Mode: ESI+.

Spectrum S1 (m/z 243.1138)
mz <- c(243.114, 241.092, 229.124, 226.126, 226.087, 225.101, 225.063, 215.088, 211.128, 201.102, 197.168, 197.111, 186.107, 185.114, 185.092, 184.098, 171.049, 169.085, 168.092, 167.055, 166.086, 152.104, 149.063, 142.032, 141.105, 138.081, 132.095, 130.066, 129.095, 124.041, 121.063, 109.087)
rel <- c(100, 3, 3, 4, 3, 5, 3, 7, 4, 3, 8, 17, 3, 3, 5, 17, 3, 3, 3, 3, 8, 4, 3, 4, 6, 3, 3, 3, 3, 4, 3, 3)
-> Neutral losses: NH3 to 226.087, C2H2O to 201.102. Retention time: 0.9 min.

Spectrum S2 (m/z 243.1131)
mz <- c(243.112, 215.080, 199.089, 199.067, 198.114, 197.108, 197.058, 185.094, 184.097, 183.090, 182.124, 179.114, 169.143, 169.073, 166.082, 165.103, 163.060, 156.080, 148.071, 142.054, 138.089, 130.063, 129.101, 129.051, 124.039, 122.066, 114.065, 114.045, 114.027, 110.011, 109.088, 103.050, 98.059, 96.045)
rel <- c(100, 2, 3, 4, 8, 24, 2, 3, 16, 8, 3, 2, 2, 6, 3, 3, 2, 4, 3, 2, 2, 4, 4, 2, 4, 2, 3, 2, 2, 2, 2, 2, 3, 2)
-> C14H15N2O2+; most likely C14H14N2O2 as [M+H]+. No structure assigned. Confidence 0.78. Retention time: 1.0 min.
Fragment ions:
- m/z 243.112 C14H15N2O2+ precursor
- m/z 215.080 C12H11N2O2+
- m/z 197.108 C13H13N2+
- m/z 197.058 C13H9O2+
- m/z 185.094 C13H13O+
- m/z 183.090 C12H11N2+
- m/z 156.080 C11H10N+
- m/z 138.089 C8H12NO+
- m/z 124.039 C6H6NO2+
- m/z 103.050 C3H7N2O2+
- m/z 98.059 C5H8NO+
- m/z 96.045 C5H6NO+

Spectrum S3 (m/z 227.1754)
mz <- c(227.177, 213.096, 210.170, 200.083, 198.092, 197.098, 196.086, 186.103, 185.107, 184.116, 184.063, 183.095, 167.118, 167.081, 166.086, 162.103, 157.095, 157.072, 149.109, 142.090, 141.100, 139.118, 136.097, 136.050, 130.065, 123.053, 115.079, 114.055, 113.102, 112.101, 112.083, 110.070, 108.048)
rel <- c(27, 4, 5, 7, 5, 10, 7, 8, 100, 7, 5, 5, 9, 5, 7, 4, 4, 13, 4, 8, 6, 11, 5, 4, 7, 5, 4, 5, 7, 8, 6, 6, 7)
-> Low-mass fragments fit 114.055 C5H8NO2+. Retention time: 1.5 min.

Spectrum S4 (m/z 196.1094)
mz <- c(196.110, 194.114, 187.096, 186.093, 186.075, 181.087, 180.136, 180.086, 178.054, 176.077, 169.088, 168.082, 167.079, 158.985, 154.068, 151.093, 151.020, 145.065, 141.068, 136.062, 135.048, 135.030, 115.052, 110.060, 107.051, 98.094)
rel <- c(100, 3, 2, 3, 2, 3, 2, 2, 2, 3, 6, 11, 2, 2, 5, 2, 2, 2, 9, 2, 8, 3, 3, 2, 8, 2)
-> Best ion formula, uncertain: C12H15NNa+. Another ion of the same compound would help confirm this. Retention time: 2.2 min.

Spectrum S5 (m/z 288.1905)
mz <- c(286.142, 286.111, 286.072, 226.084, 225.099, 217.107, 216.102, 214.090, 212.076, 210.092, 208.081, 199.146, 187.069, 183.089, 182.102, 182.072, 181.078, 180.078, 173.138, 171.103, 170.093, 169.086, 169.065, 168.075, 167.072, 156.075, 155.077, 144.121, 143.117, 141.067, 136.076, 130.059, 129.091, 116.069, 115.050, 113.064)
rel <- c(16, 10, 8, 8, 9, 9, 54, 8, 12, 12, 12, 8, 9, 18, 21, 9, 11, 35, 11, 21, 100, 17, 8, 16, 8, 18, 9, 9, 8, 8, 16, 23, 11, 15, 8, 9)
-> Best ion formula, uncertain: C13H26N3O4+. This scan alone may not settle the call. Confidence 0.73. Retention time: 2.2 min.
Fragment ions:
- m/z 187.069 C7H11N2O4+
- m/z 169.086 C9H13O3+
- m/z 156.075 C6H10N3O2+
- m/z 143.117 C7H15N2O+
- m/z 136.076 C8H10NO+
- m/z 130.059 C4H8N3O2+
- m/z 129.091 C7H13O2+
- m/z 116.069 C5H10NO2+
- m/z 115.050 C4H7N2O2+
Candidates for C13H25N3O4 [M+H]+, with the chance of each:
- Val-Gly-Ile, CCC(C)C(NC(=O)CNC(=O)C(N)C(C)C)C(=O)O (0.06)
- Gly-Val-Ile, CCC(C)C(NC(=O)C(NC(=O)CN)C(C)C)C(=O)O (0.04)
- Gly-Ile-Val, CCC(C)C(NC(=O)CN)C(=O)NC(C(=O)O)C(C)C (0.03)
- not listed (0.87)

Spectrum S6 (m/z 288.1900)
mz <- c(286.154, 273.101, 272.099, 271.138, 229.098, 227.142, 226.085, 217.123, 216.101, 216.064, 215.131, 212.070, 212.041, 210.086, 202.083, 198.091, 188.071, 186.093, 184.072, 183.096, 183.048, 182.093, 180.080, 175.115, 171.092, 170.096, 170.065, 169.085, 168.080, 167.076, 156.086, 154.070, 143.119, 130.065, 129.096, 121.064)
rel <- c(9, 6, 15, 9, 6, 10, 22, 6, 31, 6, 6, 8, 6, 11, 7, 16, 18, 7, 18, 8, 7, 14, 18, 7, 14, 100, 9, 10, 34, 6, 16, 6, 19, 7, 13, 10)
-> Composition C13H26N3O4+; not identified further. This scan alone may not settle the call. Much of the strong signal is not assigned to this ion. Retention time: 2.4 min.

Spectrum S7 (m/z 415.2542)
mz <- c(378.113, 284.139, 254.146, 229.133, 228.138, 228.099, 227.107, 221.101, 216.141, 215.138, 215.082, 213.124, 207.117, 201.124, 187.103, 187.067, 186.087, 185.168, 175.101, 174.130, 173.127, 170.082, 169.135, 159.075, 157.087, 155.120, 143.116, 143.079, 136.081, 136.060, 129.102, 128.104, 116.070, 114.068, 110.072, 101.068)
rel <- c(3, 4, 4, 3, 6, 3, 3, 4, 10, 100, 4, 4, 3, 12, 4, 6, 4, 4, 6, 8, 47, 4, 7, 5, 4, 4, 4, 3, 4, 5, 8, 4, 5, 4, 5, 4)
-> C19H35N4O6+; most likely C19H34N4O6 as [M+H]+. No structure assigned. Confidence 0.89. Retention time: 2.4 min.
Fragment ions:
- m/z 228.138 C15H18NO+
- m/z 215.138 C10H19N2O3+
- m/z 213.124 C10H17N2O3+
- m/z 201.124 C9H17N2O3+
- m/z 186.087 C7H12N3O3+
- m/z 173.127 C8H17N2O2+
- m/z 170.082 C8H12NO3+
- m/z 159.075 C6H11N2O3+
- m/z 143.116 C7H15N2O+
- m/z 136.060 C4H10NO4+
- m/z 129.102 C6H13N2O+
- m/z 116.070 C5H10NO2+
- m/z 110.072 C5H8N3+
Candidates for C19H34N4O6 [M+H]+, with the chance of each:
- CC(C)C(NC(=O)C1CCCN1C(=O)C(NC(=O)C(N)C(C)O)C(C)C)C(=O)O (in silico) (0.04)
- CCC(C)C(NC(=O)C(N)CO)C(=O)N1CCCC1C(=O)NC(C(=O)O)C(C)C (in silico) (0.04)
- CC(C)CC(NC(=O)C(N)CO)C(=O)N1CCCC1C(=O)NC(C(=O)O)C(C)C (in silico) (0.03)
- not listed (0.89)

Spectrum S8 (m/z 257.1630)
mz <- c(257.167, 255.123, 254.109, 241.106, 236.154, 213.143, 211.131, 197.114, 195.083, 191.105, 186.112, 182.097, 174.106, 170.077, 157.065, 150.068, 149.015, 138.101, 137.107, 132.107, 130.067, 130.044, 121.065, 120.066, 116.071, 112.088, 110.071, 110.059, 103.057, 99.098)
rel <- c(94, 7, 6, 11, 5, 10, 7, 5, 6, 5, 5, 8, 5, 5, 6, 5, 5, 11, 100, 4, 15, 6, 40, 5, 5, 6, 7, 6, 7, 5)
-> Low-mass fragments fit 137.107 C8H13N2+, 116.071 C5H10NO2+. Formula candidates: C16H21N2O+ (score 0.35, explains 45%). Retention time: 2.4 min.

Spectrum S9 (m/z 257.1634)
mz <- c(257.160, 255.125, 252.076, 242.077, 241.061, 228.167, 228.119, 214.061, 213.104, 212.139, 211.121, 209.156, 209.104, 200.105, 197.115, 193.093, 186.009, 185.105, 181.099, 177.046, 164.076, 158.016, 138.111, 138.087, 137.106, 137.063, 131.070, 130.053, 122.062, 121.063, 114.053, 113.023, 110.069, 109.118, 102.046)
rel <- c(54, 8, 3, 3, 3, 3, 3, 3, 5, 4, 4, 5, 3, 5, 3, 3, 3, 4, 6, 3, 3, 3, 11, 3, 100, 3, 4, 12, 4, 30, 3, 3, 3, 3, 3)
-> Formula candidates: C16H21N2O+ (score 0.62, explains 53%). Top candidate: [M+H]+ of C16H20N2O. If C16H21N2O+: assigned ions: 211.121 C14H15N2+, 200.105 C13H14NO+, 181.099 C14H13+, 137.106 C8H13N2+, 121.063 C8H9O+. Retention time: 2.4 min.

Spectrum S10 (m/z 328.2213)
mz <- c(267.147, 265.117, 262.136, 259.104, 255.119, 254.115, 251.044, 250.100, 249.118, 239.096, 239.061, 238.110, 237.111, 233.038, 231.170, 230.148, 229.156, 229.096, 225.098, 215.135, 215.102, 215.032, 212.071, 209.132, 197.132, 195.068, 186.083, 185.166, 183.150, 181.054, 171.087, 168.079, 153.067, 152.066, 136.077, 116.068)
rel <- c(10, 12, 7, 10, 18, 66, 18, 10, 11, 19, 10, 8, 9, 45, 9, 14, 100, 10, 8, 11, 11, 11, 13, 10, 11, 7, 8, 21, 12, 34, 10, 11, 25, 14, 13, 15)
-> Composition C16H30N3O4+; not identified further. This scan alone may not settle the call. Retention time: 2.5 min.

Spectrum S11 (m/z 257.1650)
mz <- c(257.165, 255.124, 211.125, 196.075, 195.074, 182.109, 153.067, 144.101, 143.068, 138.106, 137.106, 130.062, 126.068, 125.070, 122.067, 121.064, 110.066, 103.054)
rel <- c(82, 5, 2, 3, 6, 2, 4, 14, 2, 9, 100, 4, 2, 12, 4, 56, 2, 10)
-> Formula candidates: C16H21N2O+ (score 0.92, explains 49%). Top candidate: [M+H]+ of C16H20N2O. If C16H21N2O+: fragment formulas: 137.106 C8H13N2+, 125.070 C6H9N2O+, 121.064 C8H9O+, 103.054 C8H7+. Retention time: 2.5 min.

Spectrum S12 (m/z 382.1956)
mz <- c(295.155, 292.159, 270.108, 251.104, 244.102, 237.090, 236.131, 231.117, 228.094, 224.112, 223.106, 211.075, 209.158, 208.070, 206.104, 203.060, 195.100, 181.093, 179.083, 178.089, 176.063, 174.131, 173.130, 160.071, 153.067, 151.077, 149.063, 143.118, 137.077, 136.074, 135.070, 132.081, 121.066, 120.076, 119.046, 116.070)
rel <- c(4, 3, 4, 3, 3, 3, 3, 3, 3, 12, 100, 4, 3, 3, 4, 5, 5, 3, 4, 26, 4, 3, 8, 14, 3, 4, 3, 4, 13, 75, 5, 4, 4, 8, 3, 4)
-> C18H28N3O6+; most likely C18H27N3O6 as [M+H]+. No structure assigned. Confidence 0.93. Retention time: 2.5 min.
Fragment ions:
- m/z 295.155 C16H23O5+
- m/z 270.108 C11H16N3O5+
- m/z 223.106 C11H15N2O3+
- m/z 195.100 C11H15O3+
- m/z 160.071 C5H10N3O3+
- m/z 143.118 C7H15N2O+
- m/z 136.074 C8H10NO+
- m/z 120.076 C3H10N3O2+
- m/z 116.070 C5H10NO2+
Candidates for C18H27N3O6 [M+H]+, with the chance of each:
- Ser-Tyr-Leu, CC(C)CC(NC(=O)C(Cc1ccc(O)cc1)NC(=O)C(N)CO)C(=O)O (0.08)
- Ser-Tyr-Ile, CCC(C)C(NC(=O)C(Cc1ccc(O)cc1)NC(=O)C(N)CO)C(=O)O (0.07)
- Tyr-Ser-Leu, CC(C)CC(NC(=O)C(CO)NC(=O)C(N)Cc1ccc(O)cc1)C(=O)O (0.03)
- not listed (0.82)

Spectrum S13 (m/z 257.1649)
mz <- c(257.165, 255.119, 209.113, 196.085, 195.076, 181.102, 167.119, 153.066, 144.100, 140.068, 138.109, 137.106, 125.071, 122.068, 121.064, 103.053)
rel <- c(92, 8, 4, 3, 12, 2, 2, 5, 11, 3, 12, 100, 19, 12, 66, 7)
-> Formula candidates: C16H21N2O+ (score 0.77, explains 44%). Top candidate: [M+H]+ of C16H20N2O. If C16H21N2O+: assigned ions: 137.106 C8H13N2+, 125.071 C6H9N2O+, 121.064 C8H9O+, 103.053 C8H7+. Retention time: 2.6 min.

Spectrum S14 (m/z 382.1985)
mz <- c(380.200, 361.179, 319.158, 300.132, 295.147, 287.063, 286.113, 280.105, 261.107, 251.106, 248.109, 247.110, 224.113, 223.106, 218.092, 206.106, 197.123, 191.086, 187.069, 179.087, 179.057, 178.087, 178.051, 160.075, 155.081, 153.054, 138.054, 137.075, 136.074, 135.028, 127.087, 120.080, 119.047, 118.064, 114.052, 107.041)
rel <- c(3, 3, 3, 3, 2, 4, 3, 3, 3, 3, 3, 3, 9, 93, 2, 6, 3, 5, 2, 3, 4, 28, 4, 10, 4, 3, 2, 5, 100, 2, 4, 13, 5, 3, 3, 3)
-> C18H28N3O6+; most likely C18H27N3O6 as [M+H]+. No structure assigned. Confidence 0.94. Retention time: 2.6 min.
Fragment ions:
- m/z 224.113 C8H18NO6+
- m/z 223.106 C11H15N2O3+
- m/z 191.086 C15H11+
- m/z 178.087 C10H12NO2+
- m/z 160.075 C10H10NO+
- m/z 155.081 C7H11N2O2+
- m/z 136.074 C8H10NO+
- m/z 120.080 C8H10N+
Candidates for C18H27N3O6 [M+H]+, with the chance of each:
- Ser-Tyr-Leu, CC(C)CC(NC(=O)C(Cc1ccc(O)cc1)NC(=O)C(N)CO)C(=O)O (0.08)
- Ser-Tyr-Ile, CCC(C)C(NC(=O)C(Cc1ccc(O)cc1)NC(=O)C(N)CO)C(=O)O (0.07)
- Tyr-Ser-Leu, CC(C)CC(NC(=O)C(CO)NC(=O)C(N)Cc1ccc(O)cc1)C(=O)O (0.03)
- not listed (0.82)

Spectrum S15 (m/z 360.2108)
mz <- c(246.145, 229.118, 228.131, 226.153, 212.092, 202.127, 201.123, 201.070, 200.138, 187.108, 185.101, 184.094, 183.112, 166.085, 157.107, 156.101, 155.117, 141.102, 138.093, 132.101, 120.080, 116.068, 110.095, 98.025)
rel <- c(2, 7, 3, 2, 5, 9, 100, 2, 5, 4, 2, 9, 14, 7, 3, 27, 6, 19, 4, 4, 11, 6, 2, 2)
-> C16H30N3O6+; most likely C16H29N3O6 as [M+H]+. No structure assigned. Confidence 0.73. Retention time: 2.9 min.
Fragment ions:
- m/z 229.118 C10H17N2O4+
- m/z 212.092 C10H14NO4+
- m/z 201.123 C9H17N2O3+
- m/z 200.138 C9H18N3O2+
- m/z 184.094 C4H14N3O5+
- m/z 183.112 C9H15N2O2+
- m/z 166.085 C9H12NO2+
- m/z 156.101 C8H14NO2+
- m/z 155.117 C8H15N2O+
- m/z 141.102 C7H13N2O+
- m/z 120.080 C8H10N+

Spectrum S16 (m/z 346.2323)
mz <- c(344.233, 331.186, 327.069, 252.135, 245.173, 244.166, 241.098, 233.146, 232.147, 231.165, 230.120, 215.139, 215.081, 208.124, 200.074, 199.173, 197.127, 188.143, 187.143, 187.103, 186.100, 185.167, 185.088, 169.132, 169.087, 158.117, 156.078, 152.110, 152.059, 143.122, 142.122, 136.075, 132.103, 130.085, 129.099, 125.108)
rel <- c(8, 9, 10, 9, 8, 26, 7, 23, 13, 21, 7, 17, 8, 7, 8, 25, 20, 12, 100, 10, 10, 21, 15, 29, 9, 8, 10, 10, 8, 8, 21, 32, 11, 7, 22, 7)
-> Best ion formula, uncertain: C16H32N3O5+. Confidence 0.85. Retention time: 3.0 min.
Fragment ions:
- m/z 245.173 C13H25O4+
- m/z 215.139 C10H19N2O3+
- m/z 197.127 C10H17N2O2+
- m/z 188.143 C13H18N+
- m/z 187.143 C9H19N2O2+
- m/z 169.132 C9H17N2O+
- m/z 158.117 C8H16NO2+
- m/z 142.122 C8H16NO+
- m/z 136.075 C8H10NO+
- m/z 130.085 C6H12NO2+
- m/z 125.108 C7H13N2+
Candidates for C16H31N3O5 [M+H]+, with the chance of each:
- Thr-Ile-Ile, CCC(C)C(NC(=O)C(NC(=O)C(N)C(C)O)C(C)CC)C(=O)O (0.30)
- Thr-Ile-Leu, CCC(C)C(NC(=O)C(N)C(C)O)C(=O)NC(CC(C)C)C(=O)O (0.11)
- Thr-Leu-Ile, CCC(C)C(NC(=O)C(CC(C)C)NC(=O)C(N)C(C)O)C(=O)O (0.10)
- Thr-Leu-Leu, CC(C)CC(NC(=O)C(CC(C)C)NC(=O)C(N)C(C)O)C(=O)O (0.09)
- not listed (0.40)

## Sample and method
Source given for the study: animalia
Mass spectrometer: maXis
Preparation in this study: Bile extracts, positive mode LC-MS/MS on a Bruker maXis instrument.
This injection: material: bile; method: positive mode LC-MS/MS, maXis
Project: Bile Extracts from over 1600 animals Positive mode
Tags: Bile Acids, Animals, Bile Salts
